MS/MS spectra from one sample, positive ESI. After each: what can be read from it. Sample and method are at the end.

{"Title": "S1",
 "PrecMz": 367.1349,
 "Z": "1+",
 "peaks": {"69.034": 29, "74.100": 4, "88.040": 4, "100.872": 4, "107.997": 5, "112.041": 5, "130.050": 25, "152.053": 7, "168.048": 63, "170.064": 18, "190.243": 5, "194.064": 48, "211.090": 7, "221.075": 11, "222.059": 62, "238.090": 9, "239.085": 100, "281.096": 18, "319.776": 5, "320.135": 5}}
No formula scored well. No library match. RT = 26.2 min

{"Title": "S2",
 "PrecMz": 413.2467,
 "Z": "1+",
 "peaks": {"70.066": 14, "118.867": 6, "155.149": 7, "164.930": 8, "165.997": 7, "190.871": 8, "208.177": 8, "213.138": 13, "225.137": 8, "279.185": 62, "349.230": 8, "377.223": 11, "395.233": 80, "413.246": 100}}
Fragments with one fitting formula: 70.066 C4H8N+. Possible markers: 70.066 (proline immonium). No formula scored well. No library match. RT = 26.2 min

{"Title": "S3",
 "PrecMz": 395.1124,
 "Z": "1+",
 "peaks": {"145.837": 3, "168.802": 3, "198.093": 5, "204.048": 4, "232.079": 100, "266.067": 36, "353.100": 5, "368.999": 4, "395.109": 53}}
No formula scored well. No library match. RT = 26.4 min

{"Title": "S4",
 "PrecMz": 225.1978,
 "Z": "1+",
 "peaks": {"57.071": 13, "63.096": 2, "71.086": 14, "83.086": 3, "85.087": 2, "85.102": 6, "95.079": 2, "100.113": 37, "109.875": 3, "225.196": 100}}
Fragments with one fitting formula: 100.113 C6H14N+, 85.102 C6H13+, 83.086 C6H11+, 71.086 C5H11+, 57.071 C4H9+. No formula scored well. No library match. RT = 26.5 min

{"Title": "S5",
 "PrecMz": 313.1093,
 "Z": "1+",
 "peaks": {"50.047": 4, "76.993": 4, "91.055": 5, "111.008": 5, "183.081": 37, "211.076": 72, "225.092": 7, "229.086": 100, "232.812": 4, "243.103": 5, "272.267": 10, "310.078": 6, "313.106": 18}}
Fragments with one fitting formula: 91.055 C7H7+. No formula scored well. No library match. RT = 26.6 min

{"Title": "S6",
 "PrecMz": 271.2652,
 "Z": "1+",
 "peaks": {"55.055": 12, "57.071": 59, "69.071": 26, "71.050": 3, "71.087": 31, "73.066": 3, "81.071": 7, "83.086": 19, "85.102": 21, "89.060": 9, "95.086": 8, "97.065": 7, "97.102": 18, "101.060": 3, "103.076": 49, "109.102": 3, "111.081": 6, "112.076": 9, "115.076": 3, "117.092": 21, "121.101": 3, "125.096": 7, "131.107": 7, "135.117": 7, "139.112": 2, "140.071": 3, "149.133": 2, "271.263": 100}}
Fragments with one fitting formula: 97.102 C7H13+, 89.060 C4H9O2+, 85.102 C6H13+, 83.086 C6H11+, 71.087 C5H11+, 69.071 C5H9+, 57.071 C4H9+, 55.055 C4H7+. Possible markers: 89.060 (polyethylene glycol unit). No formula scored well. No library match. RT = 26.7 min

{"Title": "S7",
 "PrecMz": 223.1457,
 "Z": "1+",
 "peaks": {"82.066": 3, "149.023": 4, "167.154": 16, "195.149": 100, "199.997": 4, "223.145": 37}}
No formula scored well. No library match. RT = 26.7 min

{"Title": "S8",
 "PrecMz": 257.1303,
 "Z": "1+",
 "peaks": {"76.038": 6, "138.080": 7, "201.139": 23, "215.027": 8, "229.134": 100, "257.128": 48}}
Fragments with one fitting formula: 76.038 C2H6NO2+. No formula scored well. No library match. RT = 26.8 min

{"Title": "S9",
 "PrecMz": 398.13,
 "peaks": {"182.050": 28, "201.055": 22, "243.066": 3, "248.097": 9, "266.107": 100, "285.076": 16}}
No formula scored well. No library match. RT = 27.0 min

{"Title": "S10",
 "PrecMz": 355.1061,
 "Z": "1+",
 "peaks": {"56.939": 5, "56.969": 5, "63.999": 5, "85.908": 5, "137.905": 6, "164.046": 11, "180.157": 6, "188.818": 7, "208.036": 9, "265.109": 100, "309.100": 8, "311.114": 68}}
No formula scored well. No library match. RT = 27.0 min

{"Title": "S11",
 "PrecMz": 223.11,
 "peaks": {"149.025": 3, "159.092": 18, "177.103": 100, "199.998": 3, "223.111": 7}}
No formula scored well. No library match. RT = 27.0 min

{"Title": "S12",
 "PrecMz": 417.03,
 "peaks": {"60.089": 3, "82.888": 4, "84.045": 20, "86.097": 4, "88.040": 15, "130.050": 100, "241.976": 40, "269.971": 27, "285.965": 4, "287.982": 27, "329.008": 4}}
Fragments with one fitting formula: 88.040 C3H6NO2+, 84.045 C4H6NO+. Possible markers: 84.045 (glutamate or glutamine fragment). No formula scored well. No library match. RT = 27.1 min

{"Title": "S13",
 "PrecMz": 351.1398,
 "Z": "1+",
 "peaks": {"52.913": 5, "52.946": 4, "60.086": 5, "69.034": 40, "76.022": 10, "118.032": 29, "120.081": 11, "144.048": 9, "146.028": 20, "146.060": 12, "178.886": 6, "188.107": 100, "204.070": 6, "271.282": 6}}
No formula scored well. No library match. RT = 27.2 min

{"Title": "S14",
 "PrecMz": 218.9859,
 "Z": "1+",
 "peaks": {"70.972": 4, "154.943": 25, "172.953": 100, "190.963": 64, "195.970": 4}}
Likely inorganic or metal-containing ion. RT = 27.3 min

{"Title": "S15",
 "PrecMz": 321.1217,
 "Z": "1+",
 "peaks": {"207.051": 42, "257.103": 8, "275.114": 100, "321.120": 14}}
No formula scored well. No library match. RT = 27.3 min

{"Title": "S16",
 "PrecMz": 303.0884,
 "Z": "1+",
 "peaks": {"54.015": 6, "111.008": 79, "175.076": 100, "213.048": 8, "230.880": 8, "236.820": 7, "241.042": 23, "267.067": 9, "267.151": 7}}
No formula scored well. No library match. RT = 27.3 min

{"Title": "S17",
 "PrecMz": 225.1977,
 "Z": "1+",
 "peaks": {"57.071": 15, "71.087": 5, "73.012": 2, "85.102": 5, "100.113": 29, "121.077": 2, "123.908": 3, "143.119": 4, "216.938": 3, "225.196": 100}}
Fragments with one fitting formula: 100.113 C6H14N+, 85.102 C6H13+, 71.087 C5H11+, 57.071 C4H9+. No formula scored well. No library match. RT = 27.3 min

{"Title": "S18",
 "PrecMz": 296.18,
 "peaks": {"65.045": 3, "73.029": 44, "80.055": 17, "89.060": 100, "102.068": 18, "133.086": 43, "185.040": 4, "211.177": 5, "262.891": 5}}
Fragments with one fitting formula: 89.060 C4H9O2+, 73.029 C3H5O2+. Possible markers: 89.060 (polyethylene glycol unit). No formula scored well. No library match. RT = 27.4 min

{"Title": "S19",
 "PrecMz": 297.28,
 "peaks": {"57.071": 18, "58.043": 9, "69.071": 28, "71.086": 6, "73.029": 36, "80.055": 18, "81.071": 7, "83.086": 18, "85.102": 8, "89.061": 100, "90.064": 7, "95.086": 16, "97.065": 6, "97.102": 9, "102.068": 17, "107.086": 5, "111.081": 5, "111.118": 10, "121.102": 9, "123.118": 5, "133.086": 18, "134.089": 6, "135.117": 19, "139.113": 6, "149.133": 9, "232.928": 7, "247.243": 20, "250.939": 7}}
Fragments with one fitting formula: 111.118 C8H15+, 97.102 C7H13+, 95.086 C7H11+, 89.061 C4H9O2+, 83.086 C6H11+, 73.029 C3H5O2+, 69.071 C5H9+, 57.071 C4H9+. Possible markers: 89.061 (polyethylene glycol unit). No formula scored well. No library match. RT = 27.4 min

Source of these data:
Sample origin: Streptomyces coelicolor
Instrument: Diones UltiMate 3000
Preparation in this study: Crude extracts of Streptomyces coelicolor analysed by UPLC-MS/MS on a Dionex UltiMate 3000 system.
Data set: Streptomyces data August 2019
Keywords: Streptomyces
MassIVE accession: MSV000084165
